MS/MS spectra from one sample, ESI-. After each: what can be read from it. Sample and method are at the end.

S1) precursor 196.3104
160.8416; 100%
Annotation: Reads as inorganic or metal-containing ion. Eluted at 9.3 min. CE 35.

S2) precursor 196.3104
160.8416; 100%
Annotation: Reads as inorganic or metal-containing ion. Eluted at 9.3 min. CE 35.

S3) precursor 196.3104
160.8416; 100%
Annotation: Reads as inorganic or metal-containing ion. Eluted at 9.3 min. CE 35.

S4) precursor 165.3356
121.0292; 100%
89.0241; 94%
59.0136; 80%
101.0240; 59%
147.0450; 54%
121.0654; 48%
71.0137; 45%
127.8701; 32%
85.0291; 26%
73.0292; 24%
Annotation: Not annotated. Eluted at 9.3 min. CE 35.

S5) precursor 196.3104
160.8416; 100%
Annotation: Reads as inorganic or metal-containing ion. Eluted at 9.3 min. CE 35.

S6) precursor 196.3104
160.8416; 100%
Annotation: Reads as inorganic or metal-containing ion. Eluted at 9.3 min. CE 35.

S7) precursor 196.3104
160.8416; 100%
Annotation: Reads as inorganic or metal-containing ion. Eluted at 9.3 min. CE 35.

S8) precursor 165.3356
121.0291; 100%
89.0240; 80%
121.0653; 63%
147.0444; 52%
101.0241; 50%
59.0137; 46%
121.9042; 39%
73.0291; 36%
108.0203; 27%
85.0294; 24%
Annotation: Unknown. Eluted at 9.3 min. CE 35.

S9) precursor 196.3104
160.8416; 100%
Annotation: Reads as inorganic or metal-containing ion. Eluted at 9.4 min. CE 35.

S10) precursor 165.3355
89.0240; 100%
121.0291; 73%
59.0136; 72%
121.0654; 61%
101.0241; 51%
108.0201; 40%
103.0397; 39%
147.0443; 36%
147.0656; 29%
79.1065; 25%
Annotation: Unknown. Eluted at 9.4 min. CE 35.

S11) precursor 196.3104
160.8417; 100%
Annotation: Reads as inorganic or metal-containing ion. Eluted at 9.4 min. CE 35.

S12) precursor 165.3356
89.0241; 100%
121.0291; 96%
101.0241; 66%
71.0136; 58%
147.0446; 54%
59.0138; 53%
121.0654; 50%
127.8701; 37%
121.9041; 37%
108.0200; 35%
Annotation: Unassigned. Eluted at 9.4 min. CE 35.

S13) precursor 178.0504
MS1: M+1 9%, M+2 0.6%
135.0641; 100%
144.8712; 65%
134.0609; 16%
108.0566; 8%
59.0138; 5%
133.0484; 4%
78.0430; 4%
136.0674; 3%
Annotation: The ion is C9H8NO3-. Some main peaks are unassigned, so the spectrum may be mixed. Eluted at 9.4 min. CE 35.

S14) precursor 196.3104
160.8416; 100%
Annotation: Reads as inorganic or metal-containing ion. Eluted at 9.4 min. CE 35.

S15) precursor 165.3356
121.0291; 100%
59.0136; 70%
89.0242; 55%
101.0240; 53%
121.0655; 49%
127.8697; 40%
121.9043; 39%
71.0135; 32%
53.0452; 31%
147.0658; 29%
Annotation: No confident match or formula. Eluted at 9.4 min. CE 35.

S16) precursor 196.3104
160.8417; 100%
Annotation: Reads as inorganic or metal-containing ion. Eluted at 9.4 min. CE 35.

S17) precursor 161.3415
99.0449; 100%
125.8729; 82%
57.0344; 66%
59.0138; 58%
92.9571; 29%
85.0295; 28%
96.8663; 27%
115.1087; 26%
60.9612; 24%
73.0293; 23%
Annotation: No annotation. Eluted at 9.4 min. CE 35.

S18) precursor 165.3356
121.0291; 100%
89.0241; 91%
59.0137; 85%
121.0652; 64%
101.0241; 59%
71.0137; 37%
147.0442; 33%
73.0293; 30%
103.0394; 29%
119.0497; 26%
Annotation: Unknown. Eluted at 9.4 min. CE 35.

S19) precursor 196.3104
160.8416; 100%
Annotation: Reads as inorganic or metal-containing ion. Eluted at 9.4 min. CE 35.

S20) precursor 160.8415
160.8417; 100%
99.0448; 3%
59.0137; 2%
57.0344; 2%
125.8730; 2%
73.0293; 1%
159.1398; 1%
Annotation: Reads as inorganic or metal-containing ion. This scan alone may not settle the call. Eluted at 9.4 min. CE 35.

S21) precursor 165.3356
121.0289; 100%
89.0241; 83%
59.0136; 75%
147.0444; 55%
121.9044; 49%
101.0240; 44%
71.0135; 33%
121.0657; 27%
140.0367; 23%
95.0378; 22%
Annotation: Unknown. Eluted at 9.4 min. CE 35.

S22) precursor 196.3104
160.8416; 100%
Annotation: Reads as inorganic or metal-containing ion. Eluted at 9.5 min. CE 35.

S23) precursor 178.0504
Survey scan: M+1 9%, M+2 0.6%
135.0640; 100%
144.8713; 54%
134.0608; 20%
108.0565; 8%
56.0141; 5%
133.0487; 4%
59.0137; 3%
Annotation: The ion is C9H8NO3-. Some main peaks are unassigned, so the spectrum may be mixed. Eluted at 9.5 min. CE 35.

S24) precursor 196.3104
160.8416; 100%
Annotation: Reads as inorganic or metal-containing ion. Eluted at 9.5 min. CE 35.

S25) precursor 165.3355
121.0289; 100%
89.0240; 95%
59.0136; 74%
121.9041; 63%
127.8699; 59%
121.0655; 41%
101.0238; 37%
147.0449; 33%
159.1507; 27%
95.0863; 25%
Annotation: No confident match or formula. Eluted at 9.5 min. CE 35.

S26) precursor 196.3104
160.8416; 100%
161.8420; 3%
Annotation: Reads as inorganic or metal-containing ion. Eluted at 9.5 min. CE 35.

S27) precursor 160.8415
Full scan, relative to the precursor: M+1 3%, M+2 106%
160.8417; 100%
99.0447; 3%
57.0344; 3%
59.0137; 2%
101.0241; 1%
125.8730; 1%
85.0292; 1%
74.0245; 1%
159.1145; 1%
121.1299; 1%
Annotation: Reads as inorganic or metal-containing ion. This scan alone may not settle the call. Eluted at 9.5 min. CE 35.

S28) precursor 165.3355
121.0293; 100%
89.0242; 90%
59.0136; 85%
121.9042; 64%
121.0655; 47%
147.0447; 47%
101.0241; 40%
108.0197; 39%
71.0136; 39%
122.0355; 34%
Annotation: No annotation. Eluted at 9.5 min. CE 35.

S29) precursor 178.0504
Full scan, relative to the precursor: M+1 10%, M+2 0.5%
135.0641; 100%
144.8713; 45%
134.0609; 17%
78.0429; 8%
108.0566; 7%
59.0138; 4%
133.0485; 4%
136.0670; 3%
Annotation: The ion is C9H8NO3-. Some main peaks are unassigned, so the spectrum may be mixed. Eluted at 9.5 min. CE 35.

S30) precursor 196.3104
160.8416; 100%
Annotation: Reads as inorganic or metal-containing ion. Eluted at 9.5 min. CE 35.

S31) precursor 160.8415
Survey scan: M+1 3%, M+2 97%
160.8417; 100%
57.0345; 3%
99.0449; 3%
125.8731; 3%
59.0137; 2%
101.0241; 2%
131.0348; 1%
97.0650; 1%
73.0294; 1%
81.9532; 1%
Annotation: Reads as inorganic or metal-containing ion. This scan alone may not settle the call. Eluted at 9.5 min. CE 35.

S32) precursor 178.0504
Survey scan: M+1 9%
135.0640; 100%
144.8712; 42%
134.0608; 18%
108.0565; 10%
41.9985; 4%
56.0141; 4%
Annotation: The ion is C9H8NO3-. Some main peaks are unassigned, so the spectrum may be mixed. Eluted at 9.5 min. CE 35.

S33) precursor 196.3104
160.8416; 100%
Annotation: Reads as inorganic or metal-containing ion. Eluted at 9.5 min. CE 35.

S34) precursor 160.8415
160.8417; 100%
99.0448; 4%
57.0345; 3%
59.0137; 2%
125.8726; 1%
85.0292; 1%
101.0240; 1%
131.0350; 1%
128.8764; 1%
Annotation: Reads as inorganic or metal-containing ion. This scan alone may not settle the call. Eluted at 9.5 min. CE 35.

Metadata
Mass spectrometer: Thermo Orbitrap Exploris 480
Study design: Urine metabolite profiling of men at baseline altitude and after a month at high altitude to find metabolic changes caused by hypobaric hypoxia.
Run type: pooled QC
This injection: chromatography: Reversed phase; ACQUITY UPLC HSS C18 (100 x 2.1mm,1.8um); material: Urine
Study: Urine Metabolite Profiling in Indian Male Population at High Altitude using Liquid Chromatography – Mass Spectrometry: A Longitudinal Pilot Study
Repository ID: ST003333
